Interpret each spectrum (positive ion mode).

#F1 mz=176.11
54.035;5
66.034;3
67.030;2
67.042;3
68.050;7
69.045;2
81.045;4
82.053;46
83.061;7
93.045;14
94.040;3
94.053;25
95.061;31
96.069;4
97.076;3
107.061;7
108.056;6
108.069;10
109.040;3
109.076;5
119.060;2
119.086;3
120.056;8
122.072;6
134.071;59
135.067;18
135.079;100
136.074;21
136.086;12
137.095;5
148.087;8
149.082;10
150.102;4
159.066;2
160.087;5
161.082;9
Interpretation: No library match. Formula: undetermined. It comes off at 10.9 min.

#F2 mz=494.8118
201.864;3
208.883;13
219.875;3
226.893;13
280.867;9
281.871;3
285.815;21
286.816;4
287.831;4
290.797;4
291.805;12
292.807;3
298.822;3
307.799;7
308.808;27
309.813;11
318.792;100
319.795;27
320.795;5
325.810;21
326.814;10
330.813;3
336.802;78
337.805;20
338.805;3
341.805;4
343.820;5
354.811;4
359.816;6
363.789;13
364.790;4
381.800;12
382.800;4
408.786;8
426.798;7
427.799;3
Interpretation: Reads as inorganic or metal-containing ion. Estimated probability 0.80. It comes off at 10.9 min.

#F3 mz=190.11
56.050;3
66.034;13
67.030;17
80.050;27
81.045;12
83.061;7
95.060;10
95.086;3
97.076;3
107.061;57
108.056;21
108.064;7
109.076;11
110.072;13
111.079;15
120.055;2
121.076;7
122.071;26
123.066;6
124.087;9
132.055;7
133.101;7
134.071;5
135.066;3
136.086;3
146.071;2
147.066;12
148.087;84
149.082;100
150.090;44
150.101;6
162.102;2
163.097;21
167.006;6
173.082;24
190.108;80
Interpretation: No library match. Formula: undetermined. Low-mass fragments fit 134.071 C7H8N3+, 123.066 C4H11O4+, 122.071 C6H8N3+, 121.076 C7H9N2+, 110.072 C5H8N3+, 109.076 C6H9N2+, 108.056 C5H6N3+, 107.061 C6H7N2+, 95.060 C5H7N2+, 83.061 C4H7N2+, 81.045 C4H5N2+. It comes off at 10.9 min.

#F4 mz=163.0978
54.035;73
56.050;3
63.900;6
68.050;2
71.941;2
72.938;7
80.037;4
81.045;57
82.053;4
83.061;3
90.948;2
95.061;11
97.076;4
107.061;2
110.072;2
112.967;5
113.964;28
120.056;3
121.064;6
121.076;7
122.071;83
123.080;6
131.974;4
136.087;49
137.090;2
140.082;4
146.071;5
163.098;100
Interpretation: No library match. Formula: undetermined. Low-mass fragments fit 136.087 C7H10N3+, 123.080 C8H11O+, 122.071 C6H8N3+, 121.076 C7H9N2+, 97.076 C5H9N2+, 95.061 C5H7N2+, 81.045 C4H5N2+. It comes off at 10.9 min.

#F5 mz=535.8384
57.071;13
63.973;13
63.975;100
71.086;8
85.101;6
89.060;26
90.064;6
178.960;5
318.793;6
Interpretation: Reads as inorganic or metal-containing ion. A better scan would help confirm this. Estimated probability 0.51. It comes off at 10.9 min.

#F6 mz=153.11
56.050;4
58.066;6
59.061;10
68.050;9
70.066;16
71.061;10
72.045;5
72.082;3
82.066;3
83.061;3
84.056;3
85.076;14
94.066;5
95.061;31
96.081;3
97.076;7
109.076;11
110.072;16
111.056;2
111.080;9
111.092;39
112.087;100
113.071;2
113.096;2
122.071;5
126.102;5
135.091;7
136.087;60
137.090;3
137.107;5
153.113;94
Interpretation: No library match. Formula: undetermined. Low-mass fragments fit 85.076 C4H9N2+, 71.061 C3H7N2+, 70.066 C4H8N+. It comes off at 10.9 min.

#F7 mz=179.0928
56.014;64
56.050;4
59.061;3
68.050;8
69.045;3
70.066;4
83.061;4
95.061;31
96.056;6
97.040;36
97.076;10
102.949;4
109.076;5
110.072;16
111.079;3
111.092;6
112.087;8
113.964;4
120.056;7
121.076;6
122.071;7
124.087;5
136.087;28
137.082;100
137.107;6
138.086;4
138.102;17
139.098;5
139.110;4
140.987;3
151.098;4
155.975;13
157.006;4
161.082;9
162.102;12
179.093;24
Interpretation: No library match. Formula: undetermined. Low-mass fragments fit 161.082 C8H9N4+, 137.082 C6H9N4+, 136.087 C7H10N3+, 124.087 C6H10N3+, 122.071 C6H8N3+, 121.076 C7H9N2+, 120.056 C6H6N3+, 112.087 C5H10N3+, 111.092 C6H11N2+, 110.072 C5H8N3+, 109.076 C6H9N2+, 97.076 C5H9N2+, 97.040 C4H5N2O+, 96.056 C4H6N3+, 95.061 C5H7N2+, 68.050 C4H6N+. It comes off at 10.9 min.

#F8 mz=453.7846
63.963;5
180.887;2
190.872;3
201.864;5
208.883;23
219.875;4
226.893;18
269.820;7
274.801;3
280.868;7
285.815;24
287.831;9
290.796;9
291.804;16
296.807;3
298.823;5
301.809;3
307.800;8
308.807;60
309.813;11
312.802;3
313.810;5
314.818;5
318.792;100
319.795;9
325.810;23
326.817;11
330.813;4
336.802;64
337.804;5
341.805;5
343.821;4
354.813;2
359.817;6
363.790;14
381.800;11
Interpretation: Reads as inorganic or metal-containing ion. Estimated probability 0.80. It comes off at 10.9 min.

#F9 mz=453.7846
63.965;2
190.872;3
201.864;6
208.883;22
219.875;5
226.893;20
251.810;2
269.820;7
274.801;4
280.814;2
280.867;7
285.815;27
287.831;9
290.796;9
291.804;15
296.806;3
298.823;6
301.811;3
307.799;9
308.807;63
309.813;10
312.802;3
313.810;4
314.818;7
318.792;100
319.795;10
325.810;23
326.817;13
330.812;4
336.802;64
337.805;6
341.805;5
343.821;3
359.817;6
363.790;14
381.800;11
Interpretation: Reads as inorganic or metal-containing ion. Estimated probability 0.80. It comes off at 10.9 min.

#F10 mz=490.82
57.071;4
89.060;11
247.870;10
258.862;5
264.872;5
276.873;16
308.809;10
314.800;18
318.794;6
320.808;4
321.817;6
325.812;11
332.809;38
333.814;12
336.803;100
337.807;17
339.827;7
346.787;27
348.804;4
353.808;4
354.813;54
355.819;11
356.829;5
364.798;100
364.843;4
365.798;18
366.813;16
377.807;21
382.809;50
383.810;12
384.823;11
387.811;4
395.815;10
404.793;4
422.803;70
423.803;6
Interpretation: Reads as inorganic or metal-containing ion. Estimated probability 0.80. It comes off at 10.9 min.

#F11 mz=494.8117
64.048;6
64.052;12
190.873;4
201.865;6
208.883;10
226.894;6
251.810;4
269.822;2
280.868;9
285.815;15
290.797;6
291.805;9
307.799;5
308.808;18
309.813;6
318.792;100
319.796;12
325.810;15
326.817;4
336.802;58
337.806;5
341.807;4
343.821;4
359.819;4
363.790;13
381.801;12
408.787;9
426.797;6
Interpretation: Reads as inorganic or metal-containing ion. Estimated probability 0.80. It comes off at 10.9 min.

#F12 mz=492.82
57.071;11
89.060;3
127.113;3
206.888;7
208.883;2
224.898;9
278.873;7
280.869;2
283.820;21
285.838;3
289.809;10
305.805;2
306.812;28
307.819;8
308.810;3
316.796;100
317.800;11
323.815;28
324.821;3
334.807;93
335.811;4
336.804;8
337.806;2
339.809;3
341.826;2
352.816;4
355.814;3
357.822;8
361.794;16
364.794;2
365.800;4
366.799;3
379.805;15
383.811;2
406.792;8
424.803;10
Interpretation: Reads as inorganic or metal-containing ion. Estimated probability 0.80. It comes off at 10.9 min.

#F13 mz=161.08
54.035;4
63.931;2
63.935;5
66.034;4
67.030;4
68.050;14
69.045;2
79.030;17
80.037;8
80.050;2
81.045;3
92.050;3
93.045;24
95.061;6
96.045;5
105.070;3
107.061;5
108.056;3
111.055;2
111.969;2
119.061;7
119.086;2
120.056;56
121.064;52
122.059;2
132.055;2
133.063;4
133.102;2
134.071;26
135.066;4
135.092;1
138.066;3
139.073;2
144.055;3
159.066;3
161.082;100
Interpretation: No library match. Formula: undetermined. Low-mass fragments fit 159.066 C7H11O4+, 108.056 C5H6N3+, 107.061 C6H7N2+, 96.045 C5H6NO+, 95.061 C5H7N2+, 93.045 C5H5N2+, 92.050 C6H6N+, 81.045 C4H5N2+, 79.030 C4H3N2+, 68.050 C4H6N+, 67.030 C3H3N2+. It comes off at 10.9 min.

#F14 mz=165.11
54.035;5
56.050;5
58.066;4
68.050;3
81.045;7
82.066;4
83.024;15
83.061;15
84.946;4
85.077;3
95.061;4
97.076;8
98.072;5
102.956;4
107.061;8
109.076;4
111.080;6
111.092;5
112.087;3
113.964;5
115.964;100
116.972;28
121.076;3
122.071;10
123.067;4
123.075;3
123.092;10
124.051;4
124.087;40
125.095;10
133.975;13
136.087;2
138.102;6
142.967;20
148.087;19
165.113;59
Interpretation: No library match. Formula: undetermined. Low-mass fragments fit 98.072 C4H8N3+, 97.076 C5H9N2+, 83.061 C4H7N2+. It comes off at 10.9 min.

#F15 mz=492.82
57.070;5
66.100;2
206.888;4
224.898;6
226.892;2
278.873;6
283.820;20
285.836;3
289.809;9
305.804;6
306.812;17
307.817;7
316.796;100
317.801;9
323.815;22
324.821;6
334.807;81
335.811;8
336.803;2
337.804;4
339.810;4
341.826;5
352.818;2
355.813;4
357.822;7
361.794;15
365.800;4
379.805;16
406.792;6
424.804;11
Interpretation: Reads as inorganic or metal-containing ion. Estimated probability 0.80. It comes off at 10.9 min.

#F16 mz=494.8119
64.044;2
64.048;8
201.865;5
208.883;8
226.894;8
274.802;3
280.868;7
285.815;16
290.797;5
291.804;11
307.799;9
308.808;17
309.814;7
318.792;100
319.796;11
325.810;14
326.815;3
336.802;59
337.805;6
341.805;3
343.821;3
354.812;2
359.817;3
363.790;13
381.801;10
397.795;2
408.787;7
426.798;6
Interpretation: Reads as inorganic or metal-containing ion. Estimated probability 0.80. It comes off at 10.9 min.

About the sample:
Species: Euphorbiaceae
Acquired on: Q-Exactive Plus
Study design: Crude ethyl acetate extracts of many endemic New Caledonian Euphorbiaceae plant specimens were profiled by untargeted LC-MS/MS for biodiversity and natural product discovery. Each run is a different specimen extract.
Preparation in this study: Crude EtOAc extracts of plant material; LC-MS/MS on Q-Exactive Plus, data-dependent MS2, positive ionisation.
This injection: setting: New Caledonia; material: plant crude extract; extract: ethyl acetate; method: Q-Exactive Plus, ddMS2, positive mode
Title: New Caledonian Euphorbiaceae part2
